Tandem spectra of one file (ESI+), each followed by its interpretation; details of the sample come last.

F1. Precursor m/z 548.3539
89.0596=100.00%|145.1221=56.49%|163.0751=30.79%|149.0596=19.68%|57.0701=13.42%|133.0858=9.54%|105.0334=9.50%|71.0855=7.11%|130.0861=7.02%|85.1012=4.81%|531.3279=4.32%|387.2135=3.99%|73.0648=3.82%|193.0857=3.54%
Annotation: Low-mass fragments fit 145.1221 C8H17O2+, 89.0596 C4H9O2+, 57.0701 C4H9+. Formula candidates: C26H50N3O9+ (score 0.49, explains 94%). RT = 6.8 min

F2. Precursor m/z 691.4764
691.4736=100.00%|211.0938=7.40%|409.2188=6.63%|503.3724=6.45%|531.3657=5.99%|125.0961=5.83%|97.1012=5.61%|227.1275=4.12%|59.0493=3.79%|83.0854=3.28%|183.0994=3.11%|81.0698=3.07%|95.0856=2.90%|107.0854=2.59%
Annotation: Best ion formula, uncertain: C38H68NaO9+. RT = 9.2 min

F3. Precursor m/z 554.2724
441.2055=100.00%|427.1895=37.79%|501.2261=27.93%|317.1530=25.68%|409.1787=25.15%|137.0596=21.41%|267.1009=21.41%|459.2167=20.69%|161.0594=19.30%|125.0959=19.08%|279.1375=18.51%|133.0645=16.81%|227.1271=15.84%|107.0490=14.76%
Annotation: Likely formula C31H36O8 ([M+NH4]+, ion C31H40NO8+). A better scan would help confirm this. Estimated probability 0.75. RT = 5.4 min

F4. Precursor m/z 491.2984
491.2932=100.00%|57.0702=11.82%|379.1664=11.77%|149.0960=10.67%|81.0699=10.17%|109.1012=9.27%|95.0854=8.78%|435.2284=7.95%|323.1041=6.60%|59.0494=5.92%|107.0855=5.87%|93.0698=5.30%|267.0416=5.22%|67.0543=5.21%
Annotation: Low-mass fragments fit 149.0960 C10H13O+, 81.0699 C6H9+, 57.0702 C4H9+. RT = 8.7 min

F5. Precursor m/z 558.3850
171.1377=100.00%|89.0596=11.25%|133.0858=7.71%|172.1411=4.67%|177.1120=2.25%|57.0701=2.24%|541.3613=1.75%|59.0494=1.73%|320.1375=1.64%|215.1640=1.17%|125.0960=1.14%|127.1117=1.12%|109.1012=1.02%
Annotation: [M+NH4]+ of C26H52O11, probably CCCCCCCC(=O)OCCOCCOCCOCCOCCOCCOCCOCCOCCO. Likely class: Fatty Acyls. Estimated probability 0.74. RT = 5.5 min.
Possible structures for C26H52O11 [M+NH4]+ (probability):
CCCCCCCC(=O)OCCOCCOCCOCCOCCOCCOCCOCCOCCO (74%)
CCCCC(CC)C(=O)OCCOCCOCCOCCOCCOCCOCCOCCOCCO (5%)
none of these (21%)

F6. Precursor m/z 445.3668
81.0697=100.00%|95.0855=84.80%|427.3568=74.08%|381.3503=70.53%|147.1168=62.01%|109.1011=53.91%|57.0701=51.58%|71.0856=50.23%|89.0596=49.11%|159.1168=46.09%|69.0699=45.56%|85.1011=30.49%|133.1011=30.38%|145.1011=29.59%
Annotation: Precursor loses H2O to 427.3568, CH2O2 + H2O to 381.3503. Likely formula C29H48O3 ([M+H]+, ion C29H49O3+). Likely class: Steroids and steroid derivatives. Estimated probability 0.82. RT = 9.2 min

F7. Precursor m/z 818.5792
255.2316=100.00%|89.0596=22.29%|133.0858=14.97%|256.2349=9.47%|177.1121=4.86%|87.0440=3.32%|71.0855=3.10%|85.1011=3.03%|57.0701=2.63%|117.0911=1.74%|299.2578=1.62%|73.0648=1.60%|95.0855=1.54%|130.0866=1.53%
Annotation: [M+NH4]+ of C40H80O15; probably CCCCCCCCCCCCCC(=O)OCCOCCOCCOCCOCCOCCOCCOCCOCCOCCOCCOCCOCCO or a near isomer. Estimated probability 0.77. RT = 7.5 min.
Possible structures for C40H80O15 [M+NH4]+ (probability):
CCCCCCCCCCCCCC(=O)OCCOCCOCCOCCOCCOCCOCCOCCOCCOCCOCCOCCOCCO (77%)
none of these (23%)

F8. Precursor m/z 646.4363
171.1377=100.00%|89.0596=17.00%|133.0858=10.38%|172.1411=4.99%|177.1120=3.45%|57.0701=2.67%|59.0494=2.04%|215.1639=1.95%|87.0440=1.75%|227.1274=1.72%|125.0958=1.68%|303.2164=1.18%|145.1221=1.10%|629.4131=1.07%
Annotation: [M+NH4]+ of C30H60O13, probably CCCCCCCC(=O)OCCOCCOCCOCCOCCOCCOCCOCCOCCOCCOCCO. Likely class: Fatty Acyls. Estimated probability 0.73. RT = 5.5 min.
Possible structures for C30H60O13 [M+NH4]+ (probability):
CCCCCCCC(=O)OCCOCCOCCOCCOCCOCCOCCOCCOCCOCCOCCO (73%)
CCCCC(CC)C(=O)OCCOCCOCCOCCOCCOCCOCCOCCOCCOCCOCCO (7%)
none of these (20%)

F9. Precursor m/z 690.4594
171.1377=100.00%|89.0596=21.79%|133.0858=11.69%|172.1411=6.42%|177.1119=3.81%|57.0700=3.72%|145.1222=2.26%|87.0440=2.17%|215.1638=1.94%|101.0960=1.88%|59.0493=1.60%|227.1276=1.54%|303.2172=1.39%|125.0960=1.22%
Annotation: [M+NH4]+ of C32H64O14, probably CCCCCCCC(=O)OCCOCCOCCOCCOCCOCCOCCOCCOCCOCCOCCOCCO. Likely class: Fatty Acyls. Estimated probability 0.76. RT = 5.6 min.
Possible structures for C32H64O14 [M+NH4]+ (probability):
CCCCCCCC(=O)OCCOCCOCCOCCOCCOCCOCCOCCOCCOCCOCCOCCO (76%)
none of these (24%)

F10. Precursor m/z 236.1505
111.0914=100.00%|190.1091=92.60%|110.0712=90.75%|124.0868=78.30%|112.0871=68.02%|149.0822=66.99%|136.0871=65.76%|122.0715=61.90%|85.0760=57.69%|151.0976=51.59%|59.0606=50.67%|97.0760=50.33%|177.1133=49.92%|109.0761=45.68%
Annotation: Precursor loses C2H6O to 190.1091. Best ion formula, uncertain: C11H18N5O+. This ion alone may not settle the call. Estimated probability 0.78. RT = 11.5 min

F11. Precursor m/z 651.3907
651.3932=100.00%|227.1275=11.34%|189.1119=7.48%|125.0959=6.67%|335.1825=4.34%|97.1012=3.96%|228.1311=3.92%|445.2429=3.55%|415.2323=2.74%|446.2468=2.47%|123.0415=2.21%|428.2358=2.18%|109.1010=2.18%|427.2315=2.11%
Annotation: Tentatively CCCCCCCC(=O)OCCOCCOCCOCCOCCOCCOCCOCCOCCOCCOCCO (C30H60O13, [M+Na]+). Likely class: Fatty Acyls. This ion alone may not settle the call. Estimated probability 0.68. RT = 5.5 min

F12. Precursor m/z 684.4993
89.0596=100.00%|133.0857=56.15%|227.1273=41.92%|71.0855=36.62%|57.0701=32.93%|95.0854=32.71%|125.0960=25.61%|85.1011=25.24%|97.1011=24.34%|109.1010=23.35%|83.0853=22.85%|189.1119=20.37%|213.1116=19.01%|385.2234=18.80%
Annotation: Low-mass fragments fit 133.0857 C6H13O3+, 89.0596 C4H9O2+, 71.0855 C5H11+. RT = 9.4 min

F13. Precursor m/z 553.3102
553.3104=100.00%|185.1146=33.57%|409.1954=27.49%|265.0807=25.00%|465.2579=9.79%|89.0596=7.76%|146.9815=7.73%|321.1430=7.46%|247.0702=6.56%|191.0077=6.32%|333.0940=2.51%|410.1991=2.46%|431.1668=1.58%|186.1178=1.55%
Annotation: Likely formula C24H51O10P ([M+Na]+, ion C24H51NaO10P+). Likely class: Organic phosphoric acids and derivatives. Estimated probability 0.84. RT = 6.8 min.
Possible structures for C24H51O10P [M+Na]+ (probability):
tris[2-(2-butoxyethoxy)ethyl] phosphate, CCCCOCCOCCOP(=O)(OCCOCCOCCCC)OCCOCCOCCCC (48%)
tris[1-(1-butoxyethoxy)ethyl] phosphate, CCCCOC(C)OC(C)OP(=O)(OC(C)OC(C)OCCCC)OC(C)OC(C)OCCCC (3%)
CC(C)COCCOCCOP(=O)(OCCOCCOCC(C)C)OCCOCCOCC(C)C (in silico) (3%)
none of these (46%)

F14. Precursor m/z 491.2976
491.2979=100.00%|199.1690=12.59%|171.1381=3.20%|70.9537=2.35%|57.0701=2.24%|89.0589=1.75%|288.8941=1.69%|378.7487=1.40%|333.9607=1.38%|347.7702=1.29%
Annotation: Low-mass fragments fit 171.1381 C10H19O2+, 57.0701 C4H9+. Formula candidates: C26H44NaO7+ (score 0.11, explains 47%). RT = 10.2 min

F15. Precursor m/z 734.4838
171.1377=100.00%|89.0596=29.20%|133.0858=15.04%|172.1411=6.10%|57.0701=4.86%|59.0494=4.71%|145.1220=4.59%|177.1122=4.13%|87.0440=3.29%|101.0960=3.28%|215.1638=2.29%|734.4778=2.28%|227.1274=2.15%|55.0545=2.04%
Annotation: Low-mass fragments fit 171.1377 C10H19O2+, 133.0858 C6H13O3+, 89.0596 C4H9O2+. Formula candidates: C41H68NO10+ (score 0.72, explains 95%). RT = 5.6 min

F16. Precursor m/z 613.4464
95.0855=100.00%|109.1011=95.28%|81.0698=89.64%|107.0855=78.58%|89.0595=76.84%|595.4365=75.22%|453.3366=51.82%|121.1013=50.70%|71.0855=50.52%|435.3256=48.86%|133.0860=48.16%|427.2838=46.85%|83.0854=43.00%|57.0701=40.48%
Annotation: Precursor loses H2O to 595.4365. Best ion formula, uncertain: C38H61O6+. Estimated probability 0.56. RT = 7.8 min

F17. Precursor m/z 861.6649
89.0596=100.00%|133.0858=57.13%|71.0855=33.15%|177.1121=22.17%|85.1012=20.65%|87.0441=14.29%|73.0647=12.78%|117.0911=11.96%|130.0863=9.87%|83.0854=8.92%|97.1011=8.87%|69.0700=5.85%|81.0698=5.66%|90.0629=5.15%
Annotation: Low-mass fragments fit 133.0858 C6H13O3+, 89.0596 C4H9O2+, 71.0855 C5H11+. RT = 9.3 min

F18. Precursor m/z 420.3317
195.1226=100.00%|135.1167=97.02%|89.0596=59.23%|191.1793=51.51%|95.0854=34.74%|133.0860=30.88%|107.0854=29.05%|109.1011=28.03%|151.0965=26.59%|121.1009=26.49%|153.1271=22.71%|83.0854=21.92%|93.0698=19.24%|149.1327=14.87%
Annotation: Likely formula C22H42O6 ([M+NH4]+, ion C22H46NO6+). Estimated probability 0.90. RT = 5.9 min

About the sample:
Source given for the study: built environment
Acquired on: Q Exactive
Study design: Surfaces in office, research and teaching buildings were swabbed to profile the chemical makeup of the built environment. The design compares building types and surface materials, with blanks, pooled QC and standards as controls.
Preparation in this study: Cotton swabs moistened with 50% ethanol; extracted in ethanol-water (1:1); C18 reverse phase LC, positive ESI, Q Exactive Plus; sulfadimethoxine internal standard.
Run details: extract: 50% ethanol; material: cloth surface swab; setting: office building; method: C18 positive ESI Q Exactive Plus; surface location: floor_addIfOfficeOrLab
Title: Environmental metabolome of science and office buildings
Keywords: built environment
